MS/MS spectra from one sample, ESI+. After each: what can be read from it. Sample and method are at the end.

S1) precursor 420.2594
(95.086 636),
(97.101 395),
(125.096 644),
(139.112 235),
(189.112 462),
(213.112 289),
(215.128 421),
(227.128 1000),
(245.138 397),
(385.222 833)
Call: Best ion formula, uncertain: C20H38NO8+. Elutes at 188 s.
Peaks:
- 385.222 = C20H33O7+
- 245.138 = C12H21O5+
- 227.128 = C12H19O4+
- 215.128 = C11H19O4+
- 213.112 = C11H17O4+
- 189.112 = C9H17O4+
- 139.112 = C9H15O+
- 125.096 = C8H13O+
- 97.101 = C7H13+
- 95.086 = C7H11+

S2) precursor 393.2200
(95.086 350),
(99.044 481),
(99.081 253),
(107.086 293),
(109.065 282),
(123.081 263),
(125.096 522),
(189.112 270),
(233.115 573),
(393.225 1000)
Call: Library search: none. No confident formula. By mass alone: 107.086 C8H11+, 95.086 C7H11+. Elutes at 189 s.

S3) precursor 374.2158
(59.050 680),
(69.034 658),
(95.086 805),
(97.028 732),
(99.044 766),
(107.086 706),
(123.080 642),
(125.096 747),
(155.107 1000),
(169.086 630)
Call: Best ion formula, uncertain: C18H32NO7+. A better scan would help confirm this. Estimated probability 0.70. Elutes at 189 s.
Peaks:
- 169.086 = C9H13O3+
- 155.107 = C9H15O2+
- 125.096 = C8H13O+
- 123.080 = C8H11O+
- 107.086 = C8H11+
- 99.044 = C5H7O2+
- 97.028 = C5H5O2+
- 95.086 = C7H11+
- 69.034 = C4H5O+
- 59.050 = C3H7O+

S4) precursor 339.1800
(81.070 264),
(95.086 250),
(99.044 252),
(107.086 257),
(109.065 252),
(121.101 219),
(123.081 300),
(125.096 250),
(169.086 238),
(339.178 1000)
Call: Ion C16H28NaO6+, likely [M+Na]+ of C16H28O6; structure open. Another ion of the same compound would help confirm this. Estimated probability 0.71. Elutes at 191 s.
Peaks:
- 339.178 = precursor
- 169.086 = C9H13O3+
- 125.096 = C8H13O+
- 123.081 = C8H11O+
- 121.101 = C9H13+
- 109.065 = C7H9O+
- 107.086 = C8H11+
- 99.044 = C5H7O2+
- 95.086 = C7H11+
- 81.070 = C6H9+

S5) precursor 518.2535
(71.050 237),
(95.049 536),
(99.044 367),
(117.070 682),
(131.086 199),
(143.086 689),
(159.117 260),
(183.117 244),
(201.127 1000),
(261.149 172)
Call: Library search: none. Ranked ion formulas (unconfirmed): C31H36NO6+ 0.35. By mass alone: 159.117 C12H15+, 143.086 C11H11+, 131.086 C10H11+, 117.070 C9H9+, 71.050 C4H7O+. Elutes at 193 s.

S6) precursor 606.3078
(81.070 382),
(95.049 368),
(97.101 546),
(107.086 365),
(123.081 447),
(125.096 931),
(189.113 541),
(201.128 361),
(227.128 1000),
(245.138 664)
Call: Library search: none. Ranked ion formulas (unconfirmed): C35H44NO8+ 0.09. By mass alone: 107.086 C8H11+, 97.101 C7H13+, 81.070 C6H9+. Elutes at 193 s.

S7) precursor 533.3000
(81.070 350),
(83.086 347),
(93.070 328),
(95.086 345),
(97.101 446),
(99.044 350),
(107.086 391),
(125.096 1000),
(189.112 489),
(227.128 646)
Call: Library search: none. No confident formula. By mass alone: 107.086 C8H11+, 97.101 C7H13+, 95.086 C7H11+, 93.070 C7H9+, 83.086 C6H11+, 81.070 C6H9+. Elutes at 195 s.

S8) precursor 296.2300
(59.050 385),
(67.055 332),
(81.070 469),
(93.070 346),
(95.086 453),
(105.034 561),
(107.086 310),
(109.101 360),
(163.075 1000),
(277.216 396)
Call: Best ion formula, uncertain: C18H31O3+. Likely class: Fatty Acyls. What was isolated is the M+1 isotope of that ion. Estimated probability 0.90. Elutes at 195 s.

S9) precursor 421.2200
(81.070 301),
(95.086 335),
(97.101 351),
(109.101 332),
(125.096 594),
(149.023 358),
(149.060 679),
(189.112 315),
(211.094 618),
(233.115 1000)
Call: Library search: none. Ranked ion formulas (unconfirmed): C21H34NaO7+ 0.14. By mass alone: 109.101 C8H13+, 97.101 C7H13+, 95.086 C7H11+, 81.070 C6H9+. Elutes at 198 s.

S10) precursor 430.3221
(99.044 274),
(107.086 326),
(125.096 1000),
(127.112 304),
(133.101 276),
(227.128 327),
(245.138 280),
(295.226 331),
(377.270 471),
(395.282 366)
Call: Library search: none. No confident formula. By mass alone: 133.101 C10H13+, 107.086 C8H11+. Elutes at 199 s.

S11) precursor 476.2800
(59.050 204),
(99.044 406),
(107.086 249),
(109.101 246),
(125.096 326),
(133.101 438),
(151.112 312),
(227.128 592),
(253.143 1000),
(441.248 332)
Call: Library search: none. No confident formula. By mass alone: 133.101 C10H13+, 109.101 C8H13+, 107.086 C8H11+, 59.050 C3H7O+. Elutes at 201 s.

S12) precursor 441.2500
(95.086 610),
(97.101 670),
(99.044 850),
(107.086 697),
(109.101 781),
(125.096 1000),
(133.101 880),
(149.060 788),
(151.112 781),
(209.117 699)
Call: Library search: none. Ranked ion formulas (unconfirmed): C23H37O8+ 0.19. By mass alone: 133.101 C10H13+, 109.101 C8H13+, 107.086 C8H11+, 97.101 C7H13+, 95.086 C7H11+. Elutes at 201 s.

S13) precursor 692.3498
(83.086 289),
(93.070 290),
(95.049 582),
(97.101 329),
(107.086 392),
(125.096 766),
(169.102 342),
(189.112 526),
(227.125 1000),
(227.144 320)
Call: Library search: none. No confident formula. By mass alone: 169.102 C13H13+, 107.086 C8H11+, 97.101 C7H13+, 93.070 C7H9+, 83.086 C6H11+. Elutes at 204 s.

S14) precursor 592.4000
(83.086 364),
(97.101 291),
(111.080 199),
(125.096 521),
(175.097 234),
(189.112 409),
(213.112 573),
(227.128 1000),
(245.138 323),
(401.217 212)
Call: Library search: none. Ranked ion formulas (unconfirmed): C30H59NO8P+ 0.10. By mass alone: 97.101 C7H13+, 83.086 C6H11+. Elutes at 204 s.

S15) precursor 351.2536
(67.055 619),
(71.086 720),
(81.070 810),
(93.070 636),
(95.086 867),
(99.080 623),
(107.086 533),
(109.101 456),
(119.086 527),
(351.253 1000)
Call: A weak lead: MG 18:3;O, C21H36O5, [M+H-H2O]+. Estimated probability 0.63. Elutes at 210 s.
Peaks:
- 351.253 = precursor
- 119.086 = C9H11+
- 109.101 = C8H13+
- 107.086 = C8H11+
- 99.080 = C6H11O+
- 95.086 = C7H11+
- 93.070 = C7H9+
- 81.070 = C6H9+
- 71.086 = C5H11+
- 67.055 = C5H7+

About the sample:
Source: Homo sapiens
Acquired on: Q Exactive
Method: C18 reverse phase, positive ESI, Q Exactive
Time: day 5
Material: arm skin swab
Extract: ethanol-water (9:1)
Tags: SEED, untargeted metabolomics, fecal
